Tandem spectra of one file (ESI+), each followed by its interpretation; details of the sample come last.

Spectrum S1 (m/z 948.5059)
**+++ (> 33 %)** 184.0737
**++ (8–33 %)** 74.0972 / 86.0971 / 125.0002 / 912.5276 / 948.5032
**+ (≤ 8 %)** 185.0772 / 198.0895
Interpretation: By mass alone: 86.0971 C5H12N+, 74.0972 C4H12N+. Formula: undetermined. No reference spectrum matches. RT 8.5 min.

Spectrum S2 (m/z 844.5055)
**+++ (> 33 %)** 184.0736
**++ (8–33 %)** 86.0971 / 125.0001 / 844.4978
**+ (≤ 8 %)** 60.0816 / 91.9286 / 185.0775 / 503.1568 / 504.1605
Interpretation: By mass alone: 86.0971 C5H12N+, 60.0816 C3H10N+. Formula: undetermined. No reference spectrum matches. RT 9.3 min.

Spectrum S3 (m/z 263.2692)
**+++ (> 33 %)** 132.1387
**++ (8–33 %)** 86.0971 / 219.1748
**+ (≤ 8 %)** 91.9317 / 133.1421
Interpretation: Ion formula probably C14H35N2O2+. Confidence 0.78. RT 9.2 min.
Peak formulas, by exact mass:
  132.1387 C7H18NO+
  86.0971 C5H12N+

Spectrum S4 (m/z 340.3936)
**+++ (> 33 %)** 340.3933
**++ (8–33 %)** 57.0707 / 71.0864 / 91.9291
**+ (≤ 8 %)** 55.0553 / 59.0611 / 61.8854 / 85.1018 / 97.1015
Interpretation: By mass alone: 97.1015 C7H13+, 85.1018 C6H13+, 71.0864 C5H11+, 59.0611 C2H7N2+, 57.0707 C4H9+, 55.0553 C4H7+. Formula: undetermined. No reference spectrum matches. RT 8.9 min.

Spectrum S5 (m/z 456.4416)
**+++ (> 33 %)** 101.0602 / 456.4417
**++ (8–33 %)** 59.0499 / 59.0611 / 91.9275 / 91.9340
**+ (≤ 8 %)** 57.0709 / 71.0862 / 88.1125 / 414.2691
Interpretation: By mass alone: 88.1125 C5H14N+, 59.0611 C2H7N2+, 59.0499 C3H7O+. Ranked ion formulas (unconfirmed): C28H58NO3+, score 0.31. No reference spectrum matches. RT 8.8 min.

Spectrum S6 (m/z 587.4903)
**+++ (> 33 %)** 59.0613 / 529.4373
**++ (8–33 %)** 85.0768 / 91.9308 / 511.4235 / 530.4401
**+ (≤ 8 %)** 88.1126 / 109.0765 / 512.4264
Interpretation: By mass alone: 85.0768 C4H9N2+, 59.0613 C2H7N2+. Ranked ion formulas (unconfirmed): C35H63N4O3+, score 0.09. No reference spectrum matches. RT 8.6 min.

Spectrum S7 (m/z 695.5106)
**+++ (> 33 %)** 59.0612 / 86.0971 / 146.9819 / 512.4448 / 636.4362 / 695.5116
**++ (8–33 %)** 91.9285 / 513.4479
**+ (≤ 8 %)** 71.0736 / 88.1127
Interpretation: Ion C37H73N2NaO6P+, likely [M+Na]+ of C37H73N2O6P; structure open. Confidence 0.79. RT 8.4 min.
Peak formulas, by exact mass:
  695.5116 C37H73N2NaO6P+ precursor
  636.4362 C34H64NNaO6P+ loss of C3H9N
  88.1127 C5H14N+
  86.0971 C5H12N+
  59.0612 C2H7N2+

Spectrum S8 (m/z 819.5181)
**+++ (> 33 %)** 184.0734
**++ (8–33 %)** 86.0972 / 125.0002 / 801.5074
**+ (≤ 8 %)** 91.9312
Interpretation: Precursor loses H2O to 801.5074. By mass alone: 86.0972 C5H12N+. Formula: undetermined. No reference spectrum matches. RT 8.6 min.

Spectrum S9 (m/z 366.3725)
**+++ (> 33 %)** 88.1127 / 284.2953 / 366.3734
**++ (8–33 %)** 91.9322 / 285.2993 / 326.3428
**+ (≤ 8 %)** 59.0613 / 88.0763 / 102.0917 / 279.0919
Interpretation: Ion C24H48NO+, likely [M+H]+ of C24H47NO; structure open. Confidence 0.74. RT 9.1 min.
Chance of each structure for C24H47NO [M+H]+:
  N-cyclohexyloctadecanamide, CCCCCCCCCCCCCCCCCC(=O)NC1CCCCC1: 30%
  amylamine-C19:1, CCCCCCCCC=CCCCCCCCCC(=O)NCCCCC: 4%
  other: 66%
Peak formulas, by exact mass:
  366.3734 C24H48NO+ precursor
  326.3428 C21H44NO+ loss of C3H4
  284.2953 C18H38NO+ loss of C6H10
  102.0917 C5H12NO+
  88.1127 C5H14N+
  88.0763 C4H10NO+

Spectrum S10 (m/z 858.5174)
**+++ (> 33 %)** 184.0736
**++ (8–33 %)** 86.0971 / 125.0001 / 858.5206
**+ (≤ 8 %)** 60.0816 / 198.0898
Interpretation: By mass alone: 86.0971 C5H12N+, 60.0816 C3H10N+. Formula: undetermined. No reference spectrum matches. RT 9.2 min.

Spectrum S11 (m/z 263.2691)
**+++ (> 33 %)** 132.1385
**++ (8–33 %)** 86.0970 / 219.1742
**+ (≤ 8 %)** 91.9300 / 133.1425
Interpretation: Ion formula probably C14H35N2O2+. Confidence 0.78. RT 8.6 min.
Peak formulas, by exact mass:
  132.1385 C7H18NO+
  86.0970 C5H12N+

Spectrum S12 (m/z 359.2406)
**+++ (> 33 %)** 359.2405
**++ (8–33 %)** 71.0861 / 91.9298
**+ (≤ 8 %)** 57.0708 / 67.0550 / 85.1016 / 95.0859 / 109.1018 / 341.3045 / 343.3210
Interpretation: Composition C17H36NaO6+; not identified further. Another ion of the same compound would help confirm this. RT 8.8 min.

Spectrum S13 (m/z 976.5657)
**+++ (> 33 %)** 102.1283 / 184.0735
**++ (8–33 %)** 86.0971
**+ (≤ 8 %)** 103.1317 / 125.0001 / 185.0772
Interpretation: By mass alone: 102.1283 C6H16N+, 86.0971 C5H12N+. Formula: undetermined. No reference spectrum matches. RT 8.4 min.

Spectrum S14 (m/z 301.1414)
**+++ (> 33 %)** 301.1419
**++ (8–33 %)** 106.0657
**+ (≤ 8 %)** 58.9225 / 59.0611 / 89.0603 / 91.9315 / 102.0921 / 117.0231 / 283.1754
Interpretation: By mass alone: 106.0657 C7H8N+, 89.0603 C4H9O2+, 59.0611 C2H7N2+. Formula: undetermined. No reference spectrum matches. RT 8.5 min.

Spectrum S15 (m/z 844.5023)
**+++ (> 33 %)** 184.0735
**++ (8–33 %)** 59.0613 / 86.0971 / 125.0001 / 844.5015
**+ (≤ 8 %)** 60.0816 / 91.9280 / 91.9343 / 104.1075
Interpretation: By mass alone: 86.0971 C5H12N+, 59.0613 C2H7N2+. Formula: undetermined. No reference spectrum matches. RT 8.4 min.

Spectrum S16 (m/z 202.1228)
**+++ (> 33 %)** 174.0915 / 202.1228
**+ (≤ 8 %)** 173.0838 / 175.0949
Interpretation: Tentatively 6-ethoxy-2,4-dimethylquinoline, CCOc1ccc2nc(C)cc(C)c2c1 (C13H15NO, [M+H]+). Confidence 0.66. RT 9.4 min.
Chance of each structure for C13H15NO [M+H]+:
  6-ethoxy-2,4-dimethylquinoline, CCOc1ccc2nc(C)cc(C)c2c1: 66%
  other: 34%
Peak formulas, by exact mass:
  202.1228 C13H16NO+ precursor
  174.0915 C11H12NO+ loss of C2H4

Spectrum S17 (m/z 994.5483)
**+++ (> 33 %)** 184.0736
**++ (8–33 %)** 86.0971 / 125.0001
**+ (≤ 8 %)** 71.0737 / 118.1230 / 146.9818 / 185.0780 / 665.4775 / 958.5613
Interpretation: By mass alone: 118.1230 C6H16NO+, 86.0971 C5H12N+. Formula: undetermined. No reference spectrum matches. RT 8.5 min.

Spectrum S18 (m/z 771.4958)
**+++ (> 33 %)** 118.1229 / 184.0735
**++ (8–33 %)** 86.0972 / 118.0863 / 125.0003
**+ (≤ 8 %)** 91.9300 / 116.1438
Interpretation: By mass alone: 118.1229 C6H16NO+, 118.0863 C5H12NO2+, 86.0972 C5H12N+. Formula: undetermined. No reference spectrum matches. RT 9.1 min.

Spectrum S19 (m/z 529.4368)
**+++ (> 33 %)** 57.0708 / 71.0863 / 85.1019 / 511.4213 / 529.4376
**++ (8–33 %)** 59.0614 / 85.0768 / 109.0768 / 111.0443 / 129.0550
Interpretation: By mass alone: 109.0768 C6H9N2+, 85.1019 C6H13+, 85.0768 C4H9N2+, 71.0863 C5H11+, 59.0614 C2H7N2+, 57.0708 C4H9+. Formula: undetermined. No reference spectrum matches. RT 9.1 min.

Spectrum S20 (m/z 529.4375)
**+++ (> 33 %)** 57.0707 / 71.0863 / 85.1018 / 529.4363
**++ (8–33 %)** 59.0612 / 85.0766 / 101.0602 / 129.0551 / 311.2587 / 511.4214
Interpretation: By mass alone: 85.1018 C6H13+, 85.0766 C4H9N2+, 71.0863 C5H11+, 59.0612 C2H7N2+, 57.0707 C4H9+. Ranked ion formulas (unconfirmed): C33H57N2O3+, score 0.20. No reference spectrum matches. RT 8.6 min.

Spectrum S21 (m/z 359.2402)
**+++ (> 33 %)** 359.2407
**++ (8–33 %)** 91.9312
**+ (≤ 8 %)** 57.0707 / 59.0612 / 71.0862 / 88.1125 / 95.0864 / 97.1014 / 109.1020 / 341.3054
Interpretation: Composition C17H36NaO6+; not identified further. Another ion of the same compound would help confirm this. RT 9.3 min.

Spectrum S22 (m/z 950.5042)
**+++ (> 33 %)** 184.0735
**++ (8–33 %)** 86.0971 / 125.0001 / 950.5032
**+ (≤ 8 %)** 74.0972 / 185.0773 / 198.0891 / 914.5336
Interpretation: By mass alone: 86.0971 C5H12N+, 74.0972 C4H12N+. Formula: undetermined. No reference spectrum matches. RT 8.4 min.

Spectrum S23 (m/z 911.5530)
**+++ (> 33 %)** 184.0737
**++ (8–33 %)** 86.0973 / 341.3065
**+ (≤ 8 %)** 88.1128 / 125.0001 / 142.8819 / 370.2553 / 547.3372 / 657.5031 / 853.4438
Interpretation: By mass alone: 88.1128 C5H14N+, 86.0973 C5H12N+. Formula: undetermined. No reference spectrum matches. RT 9.4 min.

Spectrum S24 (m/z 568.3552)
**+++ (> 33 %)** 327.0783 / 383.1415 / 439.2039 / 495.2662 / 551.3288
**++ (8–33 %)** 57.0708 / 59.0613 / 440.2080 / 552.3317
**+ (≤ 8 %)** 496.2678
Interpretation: Ion C34H51NO4P+, likely [M+NH4]+ of C34H47O4P; structure open. Class: Organic phosphoric acids and derivatives. Confidence 0.89. RT 9.2 min.
Chance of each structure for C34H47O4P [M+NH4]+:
  bis(2,4-ditert-butylphenyl) phenyl phosphate, CC(C)(C)c1ccc(OP(=O)(Oc2ccccc2)Oc2ccc(C(C)(C)C)cc2C(C)(C)C)c(C(C)(C)C)c1: 44%
  CC(C)(C)c1ccc(OP(=O)(Oc2ccc(C(C)(C)C)cc2)Oc2ccc(C(C)(C)C)cc2C(C)(C)C)cc1 (in silico): 4%
  other: 52%
Peak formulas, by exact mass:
  551.3288 C34H48O4P+ loss of NH3
  495.2662 C30H40O4P+ loss of C4H11N
  439.2039 C26H32O4P+
  383.1415 C22H24O4P+
  327.0783 C18H16O4P+
  57.0708 C4H9+

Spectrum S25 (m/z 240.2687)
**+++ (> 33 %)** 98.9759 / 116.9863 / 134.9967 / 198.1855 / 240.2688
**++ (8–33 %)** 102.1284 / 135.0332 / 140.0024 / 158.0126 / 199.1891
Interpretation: Composition C16H34N+; not identified further. A better scan would help confirm this. Much of the strong signal is not assigned to this ion. RT 9.5 min.

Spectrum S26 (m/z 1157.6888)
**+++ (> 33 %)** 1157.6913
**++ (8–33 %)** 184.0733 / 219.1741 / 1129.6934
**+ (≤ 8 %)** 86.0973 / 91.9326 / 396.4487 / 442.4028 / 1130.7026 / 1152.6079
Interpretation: Precursor loses CO to 1129.6934. By mass alone: 86.0973 C5H12N+. Formula: undetermined. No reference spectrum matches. RT 8.6 min.

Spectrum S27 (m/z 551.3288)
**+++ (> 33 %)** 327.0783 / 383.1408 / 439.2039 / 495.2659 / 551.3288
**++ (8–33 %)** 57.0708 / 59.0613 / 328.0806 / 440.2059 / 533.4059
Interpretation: Tentatively bis(2,4-ditert-butylphenyl) phenyl phosphate, CC(C)(C)c1ccc(OP(=O)(Oc2ccccc2)Oc2ccc(C(C)(C)C)cc2C(C)(C)C)c(C(C)(C)C)c1 (C34H47O4P, [M+H]+). Confidence 0.68. RT 9.2 min.
Chance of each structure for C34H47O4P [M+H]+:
  bis(2,4-ditert-butylphenyl) phenyl phosphate, CC(C)(C)c1ccc(OP(=O)(Oc2ccccc2)Oc2ccc(C(C)(C)C)cc2C(C)(C)C)c(C(C)(C)C)c1: 68%
  other: 32%
Peak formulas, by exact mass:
  551.3288 C34H48O4P+ precursor
  495.2659 C30H40O4P+ loss of C4H8
  439.2039 C26H32O4P+
  383.1408 C22H24O4P+
  327.0783 C18H16O4P+
  57.0708 C4H9+

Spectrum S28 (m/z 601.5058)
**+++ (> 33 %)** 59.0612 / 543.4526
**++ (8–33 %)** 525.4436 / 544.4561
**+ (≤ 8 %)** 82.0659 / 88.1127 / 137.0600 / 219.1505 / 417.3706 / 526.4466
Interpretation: By mass alone: 88.1127 C5H14N+, 82.0659 C5H8N+, 59.0612 C2H7N2+. Formula: undetermined. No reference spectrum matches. RT 8.8 min.

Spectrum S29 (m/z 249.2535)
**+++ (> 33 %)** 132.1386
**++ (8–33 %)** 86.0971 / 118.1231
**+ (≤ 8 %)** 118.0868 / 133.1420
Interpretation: By mass alone: 132.1386 C7H18NO+, 118.1231 C6H16NO+. Formula: undetermined. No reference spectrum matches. RT 8.5 min.

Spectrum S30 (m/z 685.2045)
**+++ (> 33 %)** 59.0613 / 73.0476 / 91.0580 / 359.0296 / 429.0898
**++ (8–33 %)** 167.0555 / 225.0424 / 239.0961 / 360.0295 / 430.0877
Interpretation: Reads as siloxane background ion. Confidence 0.95. RT 8.7 min.

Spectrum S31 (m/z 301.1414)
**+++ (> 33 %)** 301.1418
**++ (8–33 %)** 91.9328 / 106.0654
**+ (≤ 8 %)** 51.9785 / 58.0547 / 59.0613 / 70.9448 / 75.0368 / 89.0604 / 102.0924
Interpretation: By mass alone: 106.0654 C7H8N+, 89.0604 C4H9O2+, 59.0613 C2H7N2+. Formula: undetermined. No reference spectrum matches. RT 9.4 min.

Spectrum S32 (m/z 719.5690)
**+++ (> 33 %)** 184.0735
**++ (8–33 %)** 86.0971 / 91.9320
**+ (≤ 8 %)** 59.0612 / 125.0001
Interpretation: Ion C39H80N2O7P+, likely [M+H]+ of C39H79N2O7P; structure open. Confidence 0.84. RT 9.1 min.
Peak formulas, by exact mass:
  125.0001 C2H6O4P+
  86.0971 C5H12N+
  59.0612 C2H7N2+

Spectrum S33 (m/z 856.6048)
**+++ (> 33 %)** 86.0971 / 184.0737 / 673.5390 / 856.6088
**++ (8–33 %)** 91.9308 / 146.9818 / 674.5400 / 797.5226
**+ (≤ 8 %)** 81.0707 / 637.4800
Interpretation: Ion C45H88NNaO10P+, likely [M+Na]+ of C45H88NO10P; structure open. Class: Glycerophospholipids. Another ion of the same compound would help confirm this. Confidence 0.75. RT 8.4 min.
Peak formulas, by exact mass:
  856.6088 C45H88NNaO10P+ precursor
  637.4800 C34H70O8P+
  146.9818 C2H5NaO4P+
  86.0971 C5H12N+
  81.0707 C6H9+

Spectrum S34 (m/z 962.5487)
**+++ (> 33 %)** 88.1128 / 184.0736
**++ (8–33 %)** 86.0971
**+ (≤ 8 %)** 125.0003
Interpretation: Ion formula probably C50H86KNO12P+. Confidence 0.50. RT 8.5 min.
Peak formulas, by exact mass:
  88.1128 C5H14N+
  86.0971 C5H12N+

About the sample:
Species: Homo sapiens
Acquired on: Q-Exactive
Preparation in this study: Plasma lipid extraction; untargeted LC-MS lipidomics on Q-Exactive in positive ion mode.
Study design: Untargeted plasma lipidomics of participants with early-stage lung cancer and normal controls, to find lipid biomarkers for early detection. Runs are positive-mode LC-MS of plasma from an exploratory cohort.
Method: positive mode LC-MS, Q-Exactive
Clinical group: normal control
Material: plasma
Project: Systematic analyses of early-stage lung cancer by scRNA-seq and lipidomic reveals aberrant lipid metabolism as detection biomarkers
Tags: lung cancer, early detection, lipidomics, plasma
